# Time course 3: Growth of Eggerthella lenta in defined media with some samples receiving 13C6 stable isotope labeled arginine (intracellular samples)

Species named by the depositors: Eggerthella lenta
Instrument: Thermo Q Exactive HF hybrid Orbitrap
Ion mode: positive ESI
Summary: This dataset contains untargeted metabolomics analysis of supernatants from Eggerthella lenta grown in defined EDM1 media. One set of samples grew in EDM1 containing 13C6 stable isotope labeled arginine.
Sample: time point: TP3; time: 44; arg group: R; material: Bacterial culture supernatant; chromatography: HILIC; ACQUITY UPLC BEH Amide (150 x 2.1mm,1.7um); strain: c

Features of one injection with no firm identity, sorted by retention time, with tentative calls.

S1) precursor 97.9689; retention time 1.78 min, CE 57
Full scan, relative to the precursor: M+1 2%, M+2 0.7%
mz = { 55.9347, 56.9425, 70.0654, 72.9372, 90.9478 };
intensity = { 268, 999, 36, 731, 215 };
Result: Reads as inorganic or metal-containing ion.

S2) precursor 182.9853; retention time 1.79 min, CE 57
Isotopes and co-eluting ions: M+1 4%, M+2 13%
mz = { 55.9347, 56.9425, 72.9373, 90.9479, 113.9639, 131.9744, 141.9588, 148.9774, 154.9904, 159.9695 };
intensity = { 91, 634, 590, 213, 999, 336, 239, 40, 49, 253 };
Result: Reads as inorganic or metal-containing ion.

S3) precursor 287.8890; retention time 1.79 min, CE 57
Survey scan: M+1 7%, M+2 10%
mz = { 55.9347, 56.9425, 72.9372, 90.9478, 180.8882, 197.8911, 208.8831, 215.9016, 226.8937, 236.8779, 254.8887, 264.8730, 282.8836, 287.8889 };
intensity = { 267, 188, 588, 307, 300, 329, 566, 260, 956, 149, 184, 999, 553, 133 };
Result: Reads as inorganic or metal-containing ion.

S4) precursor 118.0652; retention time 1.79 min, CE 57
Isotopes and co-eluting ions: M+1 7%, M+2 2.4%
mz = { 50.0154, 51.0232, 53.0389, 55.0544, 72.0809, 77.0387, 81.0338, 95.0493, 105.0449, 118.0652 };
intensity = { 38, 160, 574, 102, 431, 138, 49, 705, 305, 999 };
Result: Composition C8H8N+; not identified further.

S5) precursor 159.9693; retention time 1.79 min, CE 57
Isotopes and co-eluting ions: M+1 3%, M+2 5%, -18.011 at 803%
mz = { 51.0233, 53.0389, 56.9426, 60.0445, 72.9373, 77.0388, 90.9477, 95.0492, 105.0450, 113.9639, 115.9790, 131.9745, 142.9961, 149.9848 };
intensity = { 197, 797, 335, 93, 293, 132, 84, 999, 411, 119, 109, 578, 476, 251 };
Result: Precursor loses CO to 131.9745, CO2 to 115.9790, CH2O2 to 113.9639.

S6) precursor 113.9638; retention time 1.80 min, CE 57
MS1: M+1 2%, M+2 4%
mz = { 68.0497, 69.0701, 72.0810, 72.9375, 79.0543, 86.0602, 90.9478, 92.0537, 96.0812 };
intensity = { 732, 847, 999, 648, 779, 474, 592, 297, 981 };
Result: Probably not a sample metabolite as such: iron adduct ion, FeC2H4NO+.

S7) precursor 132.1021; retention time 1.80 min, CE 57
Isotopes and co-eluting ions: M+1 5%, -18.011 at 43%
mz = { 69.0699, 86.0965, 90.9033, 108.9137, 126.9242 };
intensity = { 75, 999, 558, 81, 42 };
ion = ["C5H9+ (CH5NO2 lost)", "C5H12N+ (CH2O2 lost)", "", "", ""]
Result: [M+H]+ of C6H13NO2; a weak lead is Leucine, CC(C)CC(N)C(=O)O or something close to it. Likely class: Carboxylic acids and derivatives.
Chance of each structure for C6H13NO2 [M+H]+: Leucine, CC(C)CC(N)C(=O)O, p=0.55 | Isoleucine, CCC(C)C(N)C(=O)O, p=0.10 | other, p=0.35

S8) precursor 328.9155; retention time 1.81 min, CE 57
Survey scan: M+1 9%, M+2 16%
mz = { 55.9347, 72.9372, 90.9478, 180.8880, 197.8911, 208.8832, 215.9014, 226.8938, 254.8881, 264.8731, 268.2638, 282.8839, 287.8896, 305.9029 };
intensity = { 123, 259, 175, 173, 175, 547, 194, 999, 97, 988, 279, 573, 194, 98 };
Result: Reads as inorganic or metal-containing ion.

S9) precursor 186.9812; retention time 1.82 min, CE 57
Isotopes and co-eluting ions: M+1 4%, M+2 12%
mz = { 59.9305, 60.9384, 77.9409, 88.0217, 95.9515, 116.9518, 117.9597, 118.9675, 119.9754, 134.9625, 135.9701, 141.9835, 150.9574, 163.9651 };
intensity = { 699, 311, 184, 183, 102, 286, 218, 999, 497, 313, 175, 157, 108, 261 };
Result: Reads as inorganic or metal-containing ion.

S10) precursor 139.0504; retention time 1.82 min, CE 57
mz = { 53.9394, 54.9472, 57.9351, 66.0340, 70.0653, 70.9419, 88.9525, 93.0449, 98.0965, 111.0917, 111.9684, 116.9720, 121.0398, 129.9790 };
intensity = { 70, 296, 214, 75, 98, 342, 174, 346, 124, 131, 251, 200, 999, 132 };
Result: Ion C6H7N2O2+, likely [M+H]+ of C6H6N2O2; structure open. The spectrum may be mixed.

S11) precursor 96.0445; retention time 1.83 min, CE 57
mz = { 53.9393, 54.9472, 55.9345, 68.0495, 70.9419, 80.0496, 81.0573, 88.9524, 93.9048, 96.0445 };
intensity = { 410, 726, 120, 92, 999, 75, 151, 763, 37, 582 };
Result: Tentative composition C5H6NO+. May be an in-source fragment. Some main peaks are unassigned, so the spectrum may be mixed. The spectrum may be mixed.

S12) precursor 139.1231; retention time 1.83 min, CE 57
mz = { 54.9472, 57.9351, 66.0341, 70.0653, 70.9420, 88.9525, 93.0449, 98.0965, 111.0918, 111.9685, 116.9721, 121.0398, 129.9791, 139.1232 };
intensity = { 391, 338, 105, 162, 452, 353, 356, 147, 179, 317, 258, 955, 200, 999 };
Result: Tentative composition C8H15N2+. This scan alone may not settle the call. Some main peaks are unassigned, so the spectrum may be mixed. The spectrum may be mixed.

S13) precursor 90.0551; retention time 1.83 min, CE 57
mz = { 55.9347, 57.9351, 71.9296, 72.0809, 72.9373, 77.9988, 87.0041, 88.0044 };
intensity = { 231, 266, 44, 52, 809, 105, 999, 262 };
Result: Composition C3H8NO2+; not identified further. Some main peaks are unassigned, so the spectrum may be mixed. The spectrum may be mixed.

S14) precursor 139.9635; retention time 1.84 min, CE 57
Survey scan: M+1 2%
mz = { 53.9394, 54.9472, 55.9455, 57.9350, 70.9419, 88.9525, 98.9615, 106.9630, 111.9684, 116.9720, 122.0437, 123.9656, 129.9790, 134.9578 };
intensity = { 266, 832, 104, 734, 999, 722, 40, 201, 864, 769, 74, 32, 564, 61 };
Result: Reads as inorganic or metal-containing ion.

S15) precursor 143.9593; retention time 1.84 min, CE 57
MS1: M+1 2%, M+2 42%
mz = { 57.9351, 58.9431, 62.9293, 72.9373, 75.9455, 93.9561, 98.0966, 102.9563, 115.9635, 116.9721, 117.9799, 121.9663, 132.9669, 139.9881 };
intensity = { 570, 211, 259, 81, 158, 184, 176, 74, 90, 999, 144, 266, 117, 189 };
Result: Reads as inorganic or metal-containing ion.
